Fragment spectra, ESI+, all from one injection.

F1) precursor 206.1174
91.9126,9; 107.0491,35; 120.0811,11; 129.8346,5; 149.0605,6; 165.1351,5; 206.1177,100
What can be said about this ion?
Best ion formula, uncertain: C12H16NO2+. tR 169 s.
Fragment ions: 206.1177 = C12H16NO2+ (precursor) | 149.0605 = C9H9O2+ (C3H7N lost) | 120.0811 = C8H10N+ (C4H6O2 lost) | 107.0491 = C7H7O+ (C5H9NO lost)
Possible structures for C12H15NO2 [M+H]+ (probability): N-cyclopropyl-3-(4-hydroxyphenyl)propanamide, O=C(CCc1ccc(O)cc1)NC1CC1 (43%) | not listed (57%)

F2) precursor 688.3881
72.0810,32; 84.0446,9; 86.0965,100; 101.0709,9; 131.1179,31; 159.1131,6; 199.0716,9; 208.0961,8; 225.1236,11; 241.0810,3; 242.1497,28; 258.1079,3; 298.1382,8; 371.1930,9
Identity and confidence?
Likely formula C30H53N7O11 ([M+H]+, ion C30H54N7O11+). tR 169 s.
Fragment ions: 242.1497 = C11H20N3O3+ | 225.1236 = C11H17N2O3+ | 208.0961 = C11H14NO3+ | 199.0716 = C8H11N2O4+ | 159.1131 = C7H15N2O2+ | 131.1179 = C6H15N2O+ | 101.0709 = C4H9N2O+ | 86.0965 = C5H12N+ | 84.0446 = C4H6NO+ | 72.0810 = C4H10N+

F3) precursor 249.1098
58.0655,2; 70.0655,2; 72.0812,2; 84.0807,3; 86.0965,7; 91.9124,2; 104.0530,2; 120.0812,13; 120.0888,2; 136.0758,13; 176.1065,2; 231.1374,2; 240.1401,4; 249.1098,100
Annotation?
By mass alone: 120.0812 C8H10N+, 86.0965 C5H12N+, 84.0807 C5H10N+, 72.0812 C4H10N+, 70.0655 C4H8N+, 58.0655 C3H8N+. No formula scored well. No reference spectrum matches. tR 163 s.

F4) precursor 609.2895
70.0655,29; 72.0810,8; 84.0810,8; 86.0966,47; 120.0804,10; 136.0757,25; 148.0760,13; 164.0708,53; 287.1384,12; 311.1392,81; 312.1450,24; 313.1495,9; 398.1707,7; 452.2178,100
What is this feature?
By mass alone: 136.0757 C8H10NO+, 120.0804 C8H10N+, 86.0966 C5H12N+, 84.0810 C5H10N+, 72.0810 C4H10N+, 70.0655 C4H8N+. No formula scored well. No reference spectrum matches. tR 174 s.

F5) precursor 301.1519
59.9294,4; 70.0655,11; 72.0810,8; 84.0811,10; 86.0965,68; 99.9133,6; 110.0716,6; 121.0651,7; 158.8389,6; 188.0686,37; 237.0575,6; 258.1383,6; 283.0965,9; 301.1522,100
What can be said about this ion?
Likely formula C15H22N2O3 ([M+Na]+, ion C15H22N2NaO3+). tR 163 s.
Fragment ions: 301.1522 = C15H22N2NaO3+ (precursor) | 188.0686 = C9H11NNaO2+ | 121.0651 = C8H9O+ | 86.0965 = C5H12N+ | 84.0811 = C5H10N+ | 72.0810 = C4H10N+ | 70.0655 = C4H8N+
Possible structures for C15H22N2O3 [M+Na]+ (probability): H-Leu-Phe-OH, CC(C)CC(N)C(=O)NC(Cc1ccccc1)C(=O)O (6%) | H-Ile-Phe, CCC(C)C(N)C(=O)NC(Cc1ccccc1)C(=O)O (5%) | Phenylalanylisoleucine, CCC(C)C(NC(=O)C(N)Cc1ccccc1)C(=O)O (5%) | H-Phe-Leu-OH, CC(C)CC(NC(=O)C(N)Cc1ccccc1)C(=O)O (3%) | not listed (81%)

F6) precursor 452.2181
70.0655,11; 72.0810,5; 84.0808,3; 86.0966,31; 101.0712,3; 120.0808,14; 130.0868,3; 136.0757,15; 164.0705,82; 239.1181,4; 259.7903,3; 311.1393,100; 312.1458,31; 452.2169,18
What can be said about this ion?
Candidate ion formulas, none certain: C25H30N3O5+ (94% of fragment height). The first would be C25H29N3O5 as [M+H]+. If C25H30N3O5+: peaks explained: 311.1393 C18H19N2O3+, 239.1181 C15H15N2O+, 164.0705 C9H10NO2+, 136.0757 C8H10NO+, 120.0808 C8H10N+, 86.0966 C5H12N+, 72.0810 C4H10N+, 70.0655 C4H8N+. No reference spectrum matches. tR 174 s.

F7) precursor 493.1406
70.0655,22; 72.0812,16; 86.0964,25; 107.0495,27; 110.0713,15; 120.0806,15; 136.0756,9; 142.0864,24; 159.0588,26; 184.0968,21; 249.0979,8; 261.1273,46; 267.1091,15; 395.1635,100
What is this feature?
Likely formula C19H29N2O9PS ([M+H]+, ion C19H30N2O9PS+). This scan alone may not settle the call. tR 170 s.
Fragment ions: 395.1635 = C19H27N2O5S+ (H3PO4 lost) | 184.0968 = C9H14NO3+ | 159.0588 = C6H11N2OS+ | 142.0864 = C7H12NO2+ | 136.0756 = C8H10NO+ | 120.0806 = C8H10N+ | 107.0495 = C7H7O+ | 86.0964 = C5H12N+ | 72.0812 = C4H10N+ | 70.0655 = C4H8N+
Possible structures for C19H29N2O9PS [M+H]+ (probability): CC(C)(COP(=O)(O)O)C(O)C(=O)NCCC(=O)NCCSC(=O)Cc1ccc(O)cc1 (in silico) (15%) | not listed (85%)

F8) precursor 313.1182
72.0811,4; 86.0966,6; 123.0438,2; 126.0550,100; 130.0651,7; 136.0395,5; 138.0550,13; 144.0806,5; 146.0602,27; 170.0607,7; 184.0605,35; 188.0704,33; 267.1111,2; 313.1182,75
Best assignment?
Tentatively Calipyridone C, Cc1cc(O)cc(=O)n1C(Cc1c[nH]c2ccccc12)C(=O)O (C17H16N2O4, [M+H]+). tR 164 s.
Fragment ions: 313.1182 = C17H17N2O4+ (precursor) | 188.0704 = C11H10NO2+ | 184.0605 = C8H10NO4+ | 170.0607 = C11H8NO+ | 146.0602 = C9H8NO+ | 144.0806 = C10H10N+ | 138.0550 = C7H8NO2+ | 136.0395 = C7H6NO2+ | 130.0651 = C9H8N+ | 126.0550 = C6H8NO2+ | 72.0811 = C4H10N+
Possible structures for C17H16N2O4 [M+H]+ (probability): Calipyridone C, Cc1cc(O)cc(=O)n1C(Cc1c[nH]c2ccccc12)C(=O)O (52%) | not listed (48%)

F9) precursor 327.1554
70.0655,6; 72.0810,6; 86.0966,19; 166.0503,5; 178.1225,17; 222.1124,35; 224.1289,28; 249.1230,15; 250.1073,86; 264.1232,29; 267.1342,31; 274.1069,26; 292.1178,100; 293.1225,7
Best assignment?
Best ion formula, uncertain: C15H23N2O6+. tR 173 s.
Fragment ions: 292.1178 = C15H18NO5+ (H2O + NH3 lost) | 274.1069 = C15H16NO4+ (2 H2O + NH3 lost) | 267.1342 = C13H19N2O4+ (C2H4O2 lost) | 264.1232 = C14H18NO4+ (CH5NO2 lost) | 250.1073 = C13H16NO4+ (C2H7NO2 lost) | 249.1230 = C13H17N2O3+ (C2H6O3 lost) | 224.1289 = C12H18NO3+ | 222.1124 = C12H16NO3+ | 178.1225 = C11H16NO+ | 166.0503 = C8H8NO3+ | 86.0966 = C5H12N+ | 72.0810 = C4H10N+ | 70.0655 = C4H8N+

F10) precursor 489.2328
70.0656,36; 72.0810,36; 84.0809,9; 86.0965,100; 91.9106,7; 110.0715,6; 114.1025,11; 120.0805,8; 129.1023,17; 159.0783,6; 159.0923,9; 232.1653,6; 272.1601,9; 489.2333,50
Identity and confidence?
Best ion formula, uncertain: C24H33N4O7+. This scan alone may not settle the call. tR 170 s.
Fragment ions: 489.2333 = C24H33N4O7+ (precursor) | 272.1601 = C12H22N3O4+ | 232.1653 = C10H22N3O3+ | 159.0923 = C10H11N2+ | 129.1023 = C6H13N2O+ | 120.0805 = C8H10N+ | 114.1025 = C5H12N3+ | 110.0715 = C5H8N3+ | 86.0965 = C5H12N+ | 84.0809 = C5H10N+ | 72.0810 = C4H10N+ | 70.0656 = C4H8N+

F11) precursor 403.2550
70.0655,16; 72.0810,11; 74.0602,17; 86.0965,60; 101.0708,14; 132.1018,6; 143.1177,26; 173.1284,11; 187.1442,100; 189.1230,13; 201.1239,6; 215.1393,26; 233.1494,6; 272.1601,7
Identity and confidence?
Likely formula C18H34N4O6 ([M+H]+, ion C18H35N4O6+). tR 173 s.
Fragment ions: 272.1601 = C12H22N3O4+ | 233.1494 = C10H21N2O4+ | 215.1393 = C10H19N2O3+ | 201.1239 = C9H17N2O3+ | 189.1230 = C8H17N2O3+ | 187.1442 = C9H19N2O2+ | 173.1284 = C8H17N2O2+ | 143.1177 = C7H15N2O+ | 132.1018 = C6H14NO2+ | 101.0708 = C4H9N2O+ | 86.0965 = C5H12N+ | 74.0602 = C3H8NO+ | 72.0810 = C4H10N+ | 70.0655 = C4H8N+

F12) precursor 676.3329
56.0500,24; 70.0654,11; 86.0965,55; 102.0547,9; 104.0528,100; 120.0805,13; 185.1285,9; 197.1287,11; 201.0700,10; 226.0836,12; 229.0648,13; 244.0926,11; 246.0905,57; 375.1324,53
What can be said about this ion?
Likely formula C28H49N7O10S ([M+H]+, ion C28H50N7O10S+). tR 175 s.
Fragment ions: 244.0926 = C9H14N3O5+ | 226.0836 = C10H8N7+ | 197.1287 = C10H17N2O2+ | 185.1285 = C9H17N2O2+ | 120.0805 = C8H10N+ | 104.0528 = C4H10NS+ | 102.0547 = C4H8NO2+ | 86.0965 = C5H12N+ | 70.0654 = C4H8N+ | 56.0500 = C3H6N+

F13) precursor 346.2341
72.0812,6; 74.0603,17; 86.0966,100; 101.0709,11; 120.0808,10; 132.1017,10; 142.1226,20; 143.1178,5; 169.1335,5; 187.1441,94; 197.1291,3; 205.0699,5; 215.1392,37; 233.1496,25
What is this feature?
[M+H]+ of C16H31N3O5; a weak lead is Thr-Leu-Ile, CCC(C)C(NC(=O)C(CC(C)C)NC(=O)C(N)C(C)O)C(=O)O or something close to it. Class: Polypeptides. tR 163 s.
Fragment ions: 233.1496 = C10H21N2O4+ | 215.1392 = C10H19N2O3+ | 187.1441 = C9H19N2O2+ | 169.1335 = C9H17N2O+ | 143.1178 = C7H15N2O+ | 142.1226 = C8H16NO+ | 132.1017 = C6H14NO2+ | 120.0808 = C8H10N+ | 101.0709 = C4H9N2O+ | 86.0966 = C5H12N+ | 74.0603 = C3H8NO+ | 72.0812 = C4H10N+
Possible structures for C16H31N3O5 [M+H]+ (probability): Thr-Ile-Ile, CCC(C)C(NC(=O)C(NC(=O)C(N)C(C)O)C(C)CC)C(=O)O (13%) | Thr-Ile-Leu, CCC(C)C(NC(=O)C(N)C(C)O)C(=O)NC(CC(C)C)C(=O)O (7%) | Thr-Leu-Ile, CCC(C)C(NC(=O)C(CC(C)C)NC(=O)C(N)C(C)O)C(=O)O (5%) | not listed (75%)

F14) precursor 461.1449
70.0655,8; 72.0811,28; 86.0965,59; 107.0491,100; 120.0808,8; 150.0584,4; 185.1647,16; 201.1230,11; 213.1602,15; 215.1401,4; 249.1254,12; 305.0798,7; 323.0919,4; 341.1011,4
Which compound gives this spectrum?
By mass alone: 120.0808 C8H10N+, 107.0491 C7H7O+, 86.0965 C5H12N+, 72.0811 C4H10N+, 70.0655 C4H8N+. Candidate ion formulas, none certain: C24H21N4O6+ (94% of fragment height). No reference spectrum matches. tR 172 s.

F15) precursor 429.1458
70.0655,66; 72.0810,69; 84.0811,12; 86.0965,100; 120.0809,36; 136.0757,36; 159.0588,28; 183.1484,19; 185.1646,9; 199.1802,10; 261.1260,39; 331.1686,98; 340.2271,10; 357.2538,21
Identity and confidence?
Best ion formula, uncertain: C15H30N2O8PS+. tR 173 s.
Fragment ions: 331.1686 = C15H27N2O4S+ (H3PO4 lost) | 199.1802 = C11H23N2O+ | 185.1646 = C10H21N2O+ | 183.1484 = C10H19N2O+ | 159.0588 = C6H11N2OS+ | 136.0757 = C8H10NO+ | 120.0809 = C8H10N+ | 86.0965 = C5H12N+ | 84.0811 = C5H10N+ | 72.0810 = C4H10N+ | 70.0655 = C4H8N+
Possible structures for C15H29N2O8PS [M+H]+ (probability): butanoyl-4'-phosphopantetheine, CCCC(=O)SCCNC(=O)CCNC(=O)C(O)C(C)(C)COP(=O)(O)O (23%) | not listed (77%)

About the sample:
Source: Mus musculus
Acquired on: Q Exactive
Preparation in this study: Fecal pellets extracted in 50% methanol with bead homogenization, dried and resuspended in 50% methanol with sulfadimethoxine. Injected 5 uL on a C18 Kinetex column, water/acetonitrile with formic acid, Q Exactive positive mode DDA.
Material: feces
Method: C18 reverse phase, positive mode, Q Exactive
Social defeat: SD
Treatment: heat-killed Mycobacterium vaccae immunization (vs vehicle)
Time: day -1
Latitude and longitude as deposited: 40.10 N, 107.25 W
Strain: C57BL/6N
Setting: chronic disruption of rhythms
Data set: ONR Primary - Stool
MassIVE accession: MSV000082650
